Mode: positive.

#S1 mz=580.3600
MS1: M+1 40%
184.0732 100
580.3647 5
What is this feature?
A weak lead: PC 20:1;O, C28H54NO9P, [M+H]+. A better scan would help confirm this. Retention 2.6 min. CE 30.
Fragment ions: 580.3647 = precursor; 184.0732 = C5H15NO4P+

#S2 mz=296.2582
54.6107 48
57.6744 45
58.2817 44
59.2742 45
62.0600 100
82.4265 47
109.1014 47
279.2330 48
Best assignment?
A weak lead: NAE 16:2, C18H33NO2, [M+H]+. Much of the strong signal is not assigned to this ion. The spectrum may be mixed. Retention 2.6 min. CE 30.

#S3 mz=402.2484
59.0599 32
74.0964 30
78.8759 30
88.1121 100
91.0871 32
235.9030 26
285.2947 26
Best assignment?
Ion formula probably C20H36NO7+. A better scan would help confirm this. Much of the strong signal is not assigned to this ion. The spectrum may be mixed. Retention 2.6 min. CE 30.

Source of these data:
MS platform: Thermo Orbitrap ID-X Tribrid
Run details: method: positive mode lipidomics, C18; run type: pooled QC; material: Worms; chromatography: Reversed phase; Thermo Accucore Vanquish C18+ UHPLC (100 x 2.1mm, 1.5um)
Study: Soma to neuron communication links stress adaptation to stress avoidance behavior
